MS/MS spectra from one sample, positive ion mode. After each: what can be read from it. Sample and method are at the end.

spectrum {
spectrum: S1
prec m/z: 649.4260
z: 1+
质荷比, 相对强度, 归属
57.071, 5.6, C4H9+
69.070, 5.1, C5H9+
71.086, 4.9, C5H11+
81.071, 10.2, C6H9+
83.086, 16.3, C6H11+
85.102, 4.4, C6H13+
95.086, 16.4, C7H11+
97.101, 9.6, C7H13+
107.086, 5.9, C8H11+
109.102, 10.9, C8H13+
125.097, 10.4, 
133.102, 4.9, C10H13+
149.097, 4.7, 
195.065, 4.4, C10H11O4+
209.081, 15.0, C11H13O4+
211.095, 8.7, C11H15O4+
227.131, 4.4, 
337.166, 10.0, 
393.193, 5.8, 
395.211, 11.0, 
493.355, 9.6, 
649.428, 100.0, C32H66KO10+ (precursor)
}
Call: Tentative composition C32H66KO10+. Another ion of the same compound would help confirm this. Confidence 0.62. Eluted at 346 s.

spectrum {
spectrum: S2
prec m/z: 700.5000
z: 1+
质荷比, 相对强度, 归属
57.070, 58.3, C4H9+
71.086, 39.2, C5H11+
81.070, 44.5, C6H9+
83.086, 44.1, C6H11+
85.102, 27.4, C6H13+
89.060, 100.0, 
95.086, 39.0, C7H11+
97.102, 33.3, C7H13+
99.045, 25.8, C5H7O2+
109.102, 27.8, C8H13+
121.102, 24.8, 
125.096, 47.2, 
133.086, 63.7, 
168.922, 23.5, 
227.127, 45.2, C12H19O4+
401.229, 81.6, 
402.240, 24.3, 
447.354, 25.2, 
477.333, 65.2, 
478.345, 24.3, 
537.354, 93.5, 
538.370, 33.3, 
}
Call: Tentative composition C38H70NO10+. A better scan would help confirm this. Confidence 0.80. Eluted at 346 s.

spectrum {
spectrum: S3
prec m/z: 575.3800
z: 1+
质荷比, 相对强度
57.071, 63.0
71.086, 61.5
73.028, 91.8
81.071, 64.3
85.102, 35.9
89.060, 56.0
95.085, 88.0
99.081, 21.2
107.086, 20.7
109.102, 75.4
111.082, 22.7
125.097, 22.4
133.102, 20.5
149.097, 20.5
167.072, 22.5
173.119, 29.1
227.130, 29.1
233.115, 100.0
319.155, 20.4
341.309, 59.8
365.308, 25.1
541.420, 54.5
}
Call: Fragments with one fitting formula: 133.102 C10H13+, 109.102 C8H13+, 107.086 C8H11+, 99.081 C6H11O+, 95.085 C7H11+, 89.060 C4H9O2+, 85.102 C6H13+, 81.071 C6H9+, 73.028 C3H5O2+, 71.086 C5H11+, 57.071 C4H9+. Possible markers: 89.060 (polyethylene glycol unit). Eluted at 346 s.

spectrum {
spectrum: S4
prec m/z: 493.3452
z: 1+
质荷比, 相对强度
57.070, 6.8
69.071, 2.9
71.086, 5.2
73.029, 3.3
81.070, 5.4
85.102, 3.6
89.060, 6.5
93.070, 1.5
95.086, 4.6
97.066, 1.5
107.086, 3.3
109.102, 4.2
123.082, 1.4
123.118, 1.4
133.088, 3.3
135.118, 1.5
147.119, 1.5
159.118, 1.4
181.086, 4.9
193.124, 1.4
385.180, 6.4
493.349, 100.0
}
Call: Fragments with one fitting formula: 135.118 C10H15+, 123.118 C9H15+, 109.102 C8H13+, 107.086 C8H11+, 97.066 C6H9O+, 95.086 C7H11+, 93.070 C7H9+, 89.060 C4H9O2+, 85.102 C6H13+, 81.070 C6H9+, 73.029 C3H5O2+, 71.086 C5H11+, 69.071 C5H9+, 57.070 C4H9+. Possible markers: 89.060 (polyethylene glycol unit). Eluted at 347 s.

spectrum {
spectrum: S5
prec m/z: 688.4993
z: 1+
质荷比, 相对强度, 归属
55.055, 12.5, C4H7+
57.070, 10.2, C4H9+
67.054, 12.1, C5H7+
71.086, 8.8, C5H11+
81.070, 10.9, C6H9+
83.085, 21.7, C6H11+
95.085, 9.2, C7H11+
97.101, 48.7, C7H13+
107.086, 14.0, C8H11+
109.101, 9.1, C8H13+
125.096, 69.7, 
153.091, 8.5, C9H13O2+
171.102, 13.5, C9H15O3+
189.112, 59.1, C9H17O4+
227.127, 100.0, C12H19O4+
228.131, 13.2, 
397.221, 35.8, 
398.225, 8.8, 
415.232, 28.3, C21H35O8+
483.368, 29.2, C28H51O6+
484.372, 10.1, 
653.463, 8.6, C37H65O9+ loss of H2O + NH3
}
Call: Tentative composition C37H70NO10+. Eluted at 347 s.

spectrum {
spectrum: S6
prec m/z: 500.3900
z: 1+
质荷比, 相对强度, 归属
57.070, 5.5, C4H9+
81.070, 33.9, C6H9+
85.101, 4.9, C6H13+
95.085, 7.2, C7H11+
99.044, 5.8, C5H7O2+
101.060, 16.9, C5H9O2+
107.085, 6.1, C8H11+
109.101, 15.4, C8H13+
121.101, 9.0, 
125.060, 8.6, C7H9O2+
129.055, 7.4, C6H9O3+
131.086, 5.0, C10H11+
149.096, 22.8, C10H13O+
163.111, 16.4, C11H15O+
167.106, 28.7, C10H15O2+
181.122, 5.5, C11H17O2+
191.106, 26.1, C12H15O2+
209.117, 100.0, C12H17O3+
210.120, 14.4, 
227.131, 6.3, 
465.357, 62.5, C28H49O5+ loss of H2O + NH3
466.360, 23.9, 
}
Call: C28H54NO6+; most likely C28H50O6 as [M+NH4]+. No structure assigned. A better scan would help confirm this. Confidence 0.80. Eluted at 348 s.

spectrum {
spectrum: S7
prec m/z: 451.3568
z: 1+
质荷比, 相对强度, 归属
57.071, 19.7, C4H9+
73.029, 25.0, C3H5O2+
81.071, 18.6, C6H9+
89.060, 32.9, 
95.085, 45.4, C7H11+
109.101, 29.2, C8H13+
119.086, 13.1, C9H11+
121.101, 24.2, 
123.118, 14.6, C9H15+
137.134, 15.6, C10H17+
145.103, 15.1, 
147.118, 13.9, 
177.166, 16.8, 
187.148, 51.3, C14H19+
189.167, 24.7, 
195.125, 13.3, 
201.164, 60.2, C15H21+
203.180, 34.1, C15H23+
239.182, 15.5, 
241.198, 16.4, 
385.178, 100.0, 
391.335, 25.8, C29H43+ loss of C2H4O2
}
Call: [M+H-H2O]+ of C31H48O3, probably methyl betulonate, C=C(C)C1CCC2(C(=O)OC)CCC3(C)C(CCC4C5(C)CCC(=O)C(C)(C)C5CCC43C)C12. Confidence 0.76. Eluted at 348 s.
Possible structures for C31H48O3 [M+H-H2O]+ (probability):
  methyl betulonate, C=C(C)C1CCC2(C(=O)OC)CCC3(C)C(CCC4C5(C)CCC(=O)C(C)(C)C5CCC43C)C12, p=0.76
  Methyl oleanonate, COC(=O)C12CCC(C)(C)CC1C1=CCC3C4(C)CCC(=O)C(C)(C)C4CCC3(C)C1(C)CC2, p=0.09
  not listed, p=0.15

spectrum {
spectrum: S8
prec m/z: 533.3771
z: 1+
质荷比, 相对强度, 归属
57.071, 2.0, C4H9+
81.070, 0.8, C6H9+
83.086, 1.9, C6H11+
85.101, 1.1, C6H13+
95.086, 1.6, C7H11+
123.043, 0.8, C5H8NaO2+
175.099, 1.5, 
195.103, 0.8, C11H15O3+
213.112, 3.0, C11H17O4+
231.126, 1.5, 
233.118, 2.1, C14H17O3+
249.109, 4.3, C12H18NaO4+
277.145, 1.4, C16H21O4+
403.211, 1.6, 
404.213, 1.4, 
449.331, 1.8, 
450.332, 0.8, 
459.273, 0.8, 
473.367, 1.6, 
497.393, 2.3, 
498.397, 1.6, 
533.382, 100.0, C30H54NaO6+ (precursor)
}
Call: Tentative composition C30H54NaO6+. Another ion of the same compound would help confirm this. Confidence 0.57. Eluted at 348 s.

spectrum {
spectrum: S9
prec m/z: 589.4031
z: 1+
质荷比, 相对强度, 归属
57.071, 1.6, C4H9+
81.071, 6.0, C6H9+
89.060, 1.8, 
95.049, 1.9, C6H7O+
95.086, 2.8, C7H11+
99.045, 2.9, C5H7O2+
109.102, 1.7, C8H13+
125.097, 1.7, 
133.087, 1.6, 
165.092, 1.7, 
261.150, 7.6, C16H21O3+
291.195, 2.4, C18H27O3+
313.277, 2.3, 
333.167, 17.6, C17H26NaO5+
334.173, 2.7, 
335.185, 4.6, 
385.178, 9.8, 
386.186, 2.3, 
387.255, 4.9, 
449.324, 9.4, 
549.358, 2.9, 
589.406, 100.0, C33H58NaO7+ (precursor)
}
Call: Tentative composition C33H58NaO7+. A better scan would help confirm this. Confidence 0.75. Eluted at 348 s.

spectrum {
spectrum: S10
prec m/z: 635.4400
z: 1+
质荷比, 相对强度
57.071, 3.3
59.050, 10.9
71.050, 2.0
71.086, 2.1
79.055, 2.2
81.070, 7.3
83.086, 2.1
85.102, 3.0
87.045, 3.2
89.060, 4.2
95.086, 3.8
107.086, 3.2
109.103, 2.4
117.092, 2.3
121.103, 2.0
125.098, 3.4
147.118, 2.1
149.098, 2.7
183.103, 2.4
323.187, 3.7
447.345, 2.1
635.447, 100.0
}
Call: Fragments with one fitting formula: 117.092 C6H13O2+, 107.086 C8H11+, 95.086 C7H11+, 89.060 C4H9O2+, 87.045 C4H7O2+, 85.102 C6H13+, 83.086 C6H11+, 81.070 C6H9+, 79.055 C6H7+, 71.086 C5H11+, 71.050 C4H7O+, 59.050 C3H7O+, 57.071 C4H9+. Possible markers: 89.060 (polyethylene glycol unit). Eluted at 348 s.

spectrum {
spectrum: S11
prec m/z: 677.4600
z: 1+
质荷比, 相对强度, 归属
57.071, 10.3, C4H9+
59.050, 24.4, C3H7O+
71.086, 11.0, C5H11+
83.086, 7.7, C6H11+
85.101, 7.4, C6H13+
87.045, 5.9, C4H7O2+
89.060, 19.9, 
95.086, 20.3, C7H11+
97.102, 4.3, C7H13+
107.086, 5.8, C8H11+
108.012, 4.3, 
109.102, 9.3, C8H13+
121.033, 4.7, 
125.098, 4.8, 
151.075, 5.4, C9H11O2+
156.157, 4.8, 
167.109, 7.4, 
183.104, 6.5, 
223.098, 4.7, C12H15O4+
365.778, 5.3, 
447.355, 9.2, 
677.457, 100.0, C34H70KO10+ (precursor)
}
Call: Tentative composition C34H70KO10+. Another ion of the same compound would help confirm this. Confidence 0.65. Eluted at 349 s.

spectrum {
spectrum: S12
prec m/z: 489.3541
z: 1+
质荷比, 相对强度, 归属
57.070, 6.1, C4H9+
71.086, 5.2, C5H11+
81.071, 5.2, C6H9+
83.049, 3.8, C5H7O+
83.086, 3.1, C6H11+
89.060, 3.5, 
95.086, 5.9, C7H11+
97.102, 8.7, C7H13+
107.086, 3.8, C8H11+
109.066, 13.5, C7H9O+
111.045, 4.7, C6H7O2+
119.086, 3.2, C9H11+
129.056, 5.9, C6H9O3+
135.118, 4.1, C10H15+
151.075, 22.0, C9H11O2+
169.088, 4.0, 
209.121, 3.4, 
233.117, 15.6, C14H17O3+
235.134, 3.7, C14H19O3+
361.160, 3.3, 
449.330, 5.2, 
489.354, 100.0, C28H50NaO5+ (precursor)
}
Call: C28H50NaO5+; most likely C28H50O5 as [M+Na]+. No structure assigned. A better scan would help confirm this. Confidence 0.80. Eluted at 349 s.

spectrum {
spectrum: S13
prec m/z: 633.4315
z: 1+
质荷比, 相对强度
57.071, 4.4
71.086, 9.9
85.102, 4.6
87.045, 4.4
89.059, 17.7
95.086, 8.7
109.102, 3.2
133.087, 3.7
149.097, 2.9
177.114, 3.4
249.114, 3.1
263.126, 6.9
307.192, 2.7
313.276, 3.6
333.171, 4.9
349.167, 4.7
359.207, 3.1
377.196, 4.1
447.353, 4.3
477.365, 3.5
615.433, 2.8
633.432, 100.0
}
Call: Fragments with one fitting formula: 149.097 C10H13O+, 109.102 C8H13+, 95.086 C7H11+, 89.059 C4H9O2+, 87.045 C4H7O2+, 85.102 C6H13+, 71.086 C5H11+, 57.071 C4H9+. Possible markers: 89.059 (polyethylene glycol unit). Eluted at 349 s.

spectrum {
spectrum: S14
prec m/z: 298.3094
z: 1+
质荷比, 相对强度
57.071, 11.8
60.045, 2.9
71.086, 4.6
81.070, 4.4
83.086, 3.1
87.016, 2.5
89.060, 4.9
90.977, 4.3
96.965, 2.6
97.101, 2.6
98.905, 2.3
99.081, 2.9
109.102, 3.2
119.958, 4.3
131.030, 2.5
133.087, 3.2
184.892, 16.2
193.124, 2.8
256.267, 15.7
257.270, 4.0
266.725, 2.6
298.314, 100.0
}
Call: Fragments with one fitting formula: 99.081 C6H11O+, 97.101 C7H13+, 89.060 C4H9O2+, 83.086 C6H11+, 81.070 C6H9+, 71.086 C5H11+, 60.045 C2H6NO+, 57.071 C4H9+. Possible markers: 89.060 (polyethylene glycol unit). Eluted at 350 s.

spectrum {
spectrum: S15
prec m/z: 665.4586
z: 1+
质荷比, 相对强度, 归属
55.055, 5.8, C4H7+
57.034, 7.8, C3H5O+
57.070, 8.1, C4H9+
59.049, 49.6, C3H7O+
71.086, 4.8, C5H11+
81.070, 7.0, C6H9+
83.086, 7.2, C6H11+
87.044, 7.5, C4H7O2+
95.086, 5.9, C7H11+
97.101, 12.6, C7H13+
115.077, 6.4, C6H11O2+
117.091, 12.4, C6H13O2+
125.096, 13.4, 
175.135, 5.1, 
183.100, 6.1, 
211.094, 21.9, C9H16NaO4+
227.127, 7.7, C12H19O4+
409.226, 14.3, 
477.355, 13.0, 
478.359, 6.5, 
505.347, 7.9, C28H50NaO6+ loss of C8H16O3
665.459, 100.0, C36H66NaO9+ (precursor)
}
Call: Tentative composition C36H66NaO9+. Eluted at 350 s.

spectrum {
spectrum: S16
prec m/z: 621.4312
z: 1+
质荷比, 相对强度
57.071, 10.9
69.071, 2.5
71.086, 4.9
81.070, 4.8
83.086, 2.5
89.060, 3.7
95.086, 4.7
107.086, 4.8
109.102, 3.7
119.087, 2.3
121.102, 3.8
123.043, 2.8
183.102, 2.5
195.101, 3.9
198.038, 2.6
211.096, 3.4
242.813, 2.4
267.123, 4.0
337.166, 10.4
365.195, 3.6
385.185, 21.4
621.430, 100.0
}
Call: Formula candidates: C36H61O8+ (score 0.16, explains 96%). Fragments with one fitting formula: 119.087 C9H11+, 109.102 C8H13+, 107.086 C8H11+, 95.086 C7H11+, 89.060 C4H9O2+, 83.086 C6H11+, 81.070 C6H9+, 71.086 C5H11+, 69.071 C5H9+, 57.071 C4H9+. Possible markers: 89.060 (polyethylene glycol unit). Eluted at 351 s.

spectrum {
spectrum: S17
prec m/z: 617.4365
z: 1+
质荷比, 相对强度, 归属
57.071, 9.0, C4H9+
71.086, 14.3, C5H11+
73.029, 17.5, C3H5O2+
81.071, 8.9, C6H9+
85.102, 10.9, C6H13+
89.060, 12.3, 
95.086, 3.5, C7H11+
121.066, 4.5, C8H9O+
123.042, 4.1, C5H8NaO2+
133.088, 12.7, 
261.150, 3.7, C16H21O3+
317.177, 9.7, 
333.134, 4.6, 
333.166, 16.5, 
334.173, 4.0, 
335.187, 4.9, C19H27O5+
347.223, 4.0, C21H31O4+
361.203, 15.6, 
362.205, 3.9, 
363.217, 3.4, 
549.383, 3.5, 
617.437, 100.0, C35H62NaO7+ (precursor)
}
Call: Tentative composition C35H62NaO7+. Another ion of the same compound would help confirm this. Confidence 0.62. Eluted at 351 s.

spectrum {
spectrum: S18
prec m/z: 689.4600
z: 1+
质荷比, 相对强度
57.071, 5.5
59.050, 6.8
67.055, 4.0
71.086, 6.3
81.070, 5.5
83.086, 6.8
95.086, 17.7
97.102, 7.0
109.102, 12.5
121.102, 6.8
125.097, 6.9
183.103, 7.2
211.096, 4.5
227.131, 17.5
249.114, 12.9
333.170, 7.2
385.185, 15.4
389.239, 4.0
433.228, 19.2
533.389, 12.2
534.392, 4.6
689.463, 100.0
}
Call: Fragments with one fitting formula: 109.102 C8H13+, 97.102 C7H13+, 95.086 C7H11+, 83.086 C6H11+, 81.070 C6H9+, 71.086 C5H11+, 67.055 C5H7+, 59.050 C3H7O+, 57.071 C4H9+. Eluted at 352 s.

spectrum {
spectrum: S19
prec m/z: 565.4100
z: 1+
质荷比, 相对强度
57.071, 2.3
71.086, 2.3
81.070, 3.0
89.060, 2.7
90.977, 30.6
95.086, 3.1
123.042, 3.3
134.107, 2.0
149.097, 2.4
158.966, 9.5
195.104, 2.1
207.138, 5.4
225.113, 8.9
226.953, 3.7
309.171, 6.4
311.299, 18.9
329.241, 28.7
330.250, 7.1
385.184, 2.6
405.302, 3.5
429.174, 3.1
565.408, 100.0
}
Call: Fragments with one fitting formula: 149.097 C10H13O+, 95.086 C7H11+, 89.060 C4H9O2+, 81.070 C6H9+, 71.086 C5H11+, 57.071 C4H9+. Eluted at 352 s.

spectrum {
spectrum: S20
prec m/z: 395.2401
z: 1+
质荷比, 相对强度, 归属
57.070, 3.4, C4H9+
69.070, 2.2, C5H9+
71.086, 2.6, C5H11+
74.097, 1.6, 
81.071, 2.6, C6H9+
90.977, 19.2, 
95.086, 2.9, C7H11+
105.071, 2.0, C8H9+
109.102, 2.0, C8H13+
111.919, 2.0, 
117.070, 2.1, C9H9+
121.103, 1.6, 
147.119, 2.2, 
158.966, 11.9, 
206.119, 3.0, 
226.957, 1.9, 
303.233, 12.5, C20H31O2+ loss of H5NaO4
304.235, 2.4, 
349.235, 49.0, C19H34NaO4+ loss of CH2O2
350.244, 11.8, 
379.314, 17.0, 
395.240, 100.0, C20H36NaO6+ (precursor)
}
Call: Tentative composition C20H36NaO6+. Confidence 0.66. Eluted at 352 s.

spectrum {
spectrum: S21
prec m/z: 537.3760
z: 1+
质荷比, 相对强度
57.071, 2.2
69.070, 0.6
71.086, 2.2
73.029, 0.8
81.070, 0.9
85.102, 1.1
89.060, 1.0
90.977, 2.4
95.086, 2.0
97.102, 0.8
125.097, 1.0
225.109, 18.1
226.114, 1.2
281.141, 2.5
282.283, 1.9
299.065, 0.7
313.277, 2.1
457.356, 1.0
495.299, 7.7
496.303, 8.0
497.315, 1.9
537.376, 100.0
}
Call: Tentative composition C29H54NaO7+. A better scan would help confirm this. Eluted at 352 s.

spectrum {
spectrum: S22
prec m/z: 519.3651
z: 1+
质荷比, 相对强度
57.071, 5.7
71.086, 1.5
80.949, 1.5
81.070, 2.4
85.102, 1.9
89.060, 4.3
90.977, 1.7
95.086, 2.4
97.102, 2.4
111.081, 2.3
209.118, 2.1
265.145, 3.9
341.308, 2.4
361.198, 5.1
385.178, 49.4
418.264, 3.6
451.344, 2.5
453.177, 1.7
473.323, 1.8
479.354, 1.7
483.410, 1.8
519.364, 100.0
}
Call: Fragments with one fitting formula: 89.060 C4H9O2+, 57.071 C4H9+. Eluted at 353 s.

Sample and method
Source: Homo sapiens
MS platform: Q Exactive
Preparation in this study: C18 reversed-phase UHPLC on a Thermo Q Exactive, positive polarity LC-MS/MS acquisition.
Method: C18 RP-UHPLC, positive mode, Q Exactive
Material: feces
Data set: ONR HumanStudy
Tags: Sleep
